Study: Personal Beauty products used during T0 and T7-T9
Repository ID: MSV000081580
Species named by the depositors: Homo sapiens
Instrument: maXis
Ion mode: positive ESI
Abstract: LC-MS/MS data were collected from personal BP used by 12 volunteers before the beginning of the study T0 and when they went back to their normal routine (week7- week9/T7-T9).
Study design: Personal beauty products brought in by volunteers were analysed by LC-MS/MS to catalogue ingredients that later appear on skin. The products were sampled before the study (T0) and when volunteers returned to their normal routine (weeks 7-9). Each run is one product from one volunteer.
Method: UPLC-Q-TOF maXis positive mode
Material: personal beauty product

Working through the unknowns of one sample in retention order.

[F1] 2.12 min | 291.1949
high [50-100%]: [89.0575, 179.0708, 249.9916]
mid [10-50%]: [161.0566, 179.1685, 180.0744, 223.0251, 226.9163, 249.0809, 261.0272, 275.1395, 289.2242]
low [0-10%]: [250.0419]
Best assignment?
Likely formula C18H26O3 ([M+H]+, ion C18H27O3+). Some main peaks are unassigned, so the spectrum may be mixed.

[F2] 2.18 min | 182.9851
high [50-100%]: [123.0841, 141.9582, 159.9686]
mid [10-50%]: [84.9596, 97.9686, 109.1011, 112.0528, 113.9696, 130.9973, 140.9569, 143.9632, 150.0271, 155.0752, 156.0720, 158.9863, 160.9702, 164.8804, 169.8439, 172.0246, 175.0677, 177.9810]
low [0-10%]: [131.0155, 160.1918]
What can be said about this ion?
Reads as inorganic or metal-containing ion. A better scan would help confirm this. (p = 0.78)

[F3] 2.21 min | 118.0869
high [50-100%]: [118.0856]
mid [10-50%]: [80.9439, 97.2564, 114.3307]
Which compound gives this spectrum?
Composition C5H12NO2+; not identified further. A better scan would help confirm this.

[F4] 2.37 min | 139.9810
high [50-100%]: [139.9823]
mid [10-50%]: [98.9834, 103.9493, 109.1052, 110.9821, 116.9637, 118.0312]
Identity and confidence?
Reads as inorganic or metal-containing ion. A better scan would help confirm this. (p = 0.69)

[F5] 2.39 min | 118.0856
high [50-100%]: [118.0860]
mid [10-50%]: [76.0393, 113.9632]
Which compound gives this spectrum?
Best ion formula, uncertain: C5H12NO2+. A better scan would help confirm this. (p = 0.86).
Peak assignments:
m/z 76.0393 C2H6NO2+
m/z 118.0860 C5H12NO2+ precursor

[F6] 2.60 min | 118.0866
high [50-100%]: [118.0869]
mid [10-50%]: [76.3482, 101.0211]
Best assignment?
Best ion formula, uncertain: C5H12NO2+. A better scan would help confirm this.

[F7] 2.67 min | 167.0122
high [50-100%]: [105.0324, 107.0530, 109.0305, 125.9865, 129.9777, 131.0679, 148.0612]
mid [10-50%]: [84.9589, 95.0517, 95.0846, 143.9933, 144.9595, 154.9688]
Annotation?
Reads as inorganic or metal-containing ion. A better scan would help confirm this. (p = 0.74)

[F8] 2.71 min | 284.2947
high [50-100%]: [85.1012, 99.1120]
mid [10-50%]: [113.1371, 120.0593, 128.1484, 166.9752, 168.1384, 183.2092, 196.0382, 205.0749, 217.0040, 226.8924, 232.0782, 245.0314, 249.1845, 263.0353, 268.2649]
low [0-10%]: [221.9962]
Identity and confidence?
Composition C18H38NO+; not identified further. Some main peaks are unassigned, so the spectrum may be mixed.

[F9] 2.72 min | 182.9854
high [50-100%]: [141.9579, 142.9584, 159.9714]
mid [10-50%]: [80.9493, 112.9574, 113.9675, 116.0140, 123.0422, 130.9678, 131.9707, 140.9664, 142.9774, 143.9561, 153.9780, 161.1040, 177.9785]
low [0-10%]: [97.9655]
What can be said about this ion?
Reads as inorganic or metal-containing ion. A better scan would help confirm this. (p = 0.78)

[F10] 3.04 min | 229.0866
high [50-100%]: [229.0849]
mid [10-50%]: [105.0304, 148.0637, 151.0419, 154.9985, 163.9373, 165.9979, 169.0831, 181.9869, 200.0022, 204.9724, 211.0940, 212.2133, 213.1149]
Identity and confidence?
Composition C14H13O3+; not identified further. A better scan would help confirm this. Some main peaks are unassigned, so the spectrum may be mixed.

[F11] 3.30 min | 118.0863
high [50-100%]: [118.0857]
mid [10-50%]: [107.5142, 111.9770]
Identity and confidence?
Best ion formula, uncertain: C5H12NO2+. A better scan would help confirm this.

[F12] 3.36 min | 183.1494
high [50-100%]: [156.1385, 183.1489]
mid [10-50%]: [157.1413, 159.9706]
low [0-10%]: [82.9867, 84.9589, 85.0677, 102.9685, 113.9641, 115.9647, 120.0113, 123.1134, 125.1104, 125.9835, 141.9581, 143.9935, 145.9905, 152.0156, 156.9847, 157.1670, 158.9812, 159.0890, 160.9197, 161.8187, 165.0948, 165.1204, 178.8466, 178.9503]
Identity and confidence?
Likely formula C10H18N2O ([M+H]+, ion C10H19N2O+). A better scan would help confirm this. (p = 0.86).
Peak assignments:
m/z 156.1385 C9H18NO+
m/z 183.1489 C10H19N2O+ precursor

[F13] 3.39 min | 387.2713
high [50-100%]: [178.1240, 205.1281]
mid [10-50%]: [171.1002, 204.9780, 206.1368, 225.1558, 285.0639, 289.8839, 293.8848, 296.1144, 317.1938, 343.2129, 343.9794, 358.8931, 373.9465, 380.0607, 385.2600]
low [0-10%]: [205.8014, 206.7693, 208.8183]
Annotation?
Composition C20H36N4NaO2+; not identified further. A better scan would help confirm this. Some main peaks are unassigned, so the spectrum may be mixed.

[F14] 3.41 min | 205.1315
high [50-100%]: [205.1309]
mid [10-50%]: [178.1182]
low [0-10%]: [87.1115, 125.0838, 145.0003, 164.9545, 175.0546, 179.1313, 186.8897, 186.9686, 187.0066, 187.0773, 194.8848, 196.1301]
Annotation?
Best ion formula, uncertain: C10H18N2NaO+. A better scan would help confirm this.

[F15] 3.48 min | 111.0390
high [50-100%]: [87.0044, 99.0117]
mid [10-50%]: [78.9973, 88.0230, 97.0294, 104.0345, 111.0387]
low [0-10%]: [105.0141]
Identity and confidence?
Formula: undetermined. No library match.

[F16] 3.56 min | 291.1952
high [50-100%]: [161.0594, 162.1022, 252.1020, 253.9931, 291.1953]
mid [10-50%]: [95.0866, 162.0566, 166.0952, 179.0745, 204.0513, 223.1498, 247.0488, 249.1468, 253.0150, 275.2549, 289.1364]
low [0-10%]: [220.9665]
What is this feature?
[M+H]+ of C18H26O3; a weak lead is Octinoxate, CCCCC(CC)COC(=O)C=Cc1ccc(OC)cc1 or something close to it. Some main peaks are unassigned, so the spectrum may be mixed.

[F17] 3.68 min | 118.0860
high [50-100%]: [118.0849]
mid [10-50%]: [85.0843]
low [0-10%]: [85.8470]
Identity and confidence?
Composition C5H12NO2+; not identified further. A better scan would help confirm this.

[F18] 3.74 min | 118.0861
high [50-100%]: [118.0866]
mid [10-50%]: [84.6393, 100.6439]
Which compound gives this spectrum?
Best ion formula, uncertain: C5H12NO2+. A better scan would help confirm this.

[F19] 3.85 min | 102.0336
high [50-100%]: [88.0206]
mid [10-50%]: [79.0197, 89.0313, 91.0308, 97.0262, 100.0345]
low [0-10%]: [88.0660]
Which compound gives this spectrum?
Best ion formula, uncertain: C7H4N+. Another ion of the same compound would help confirm this. Some main peaks are unassigned, so the spectrum may be mixed.
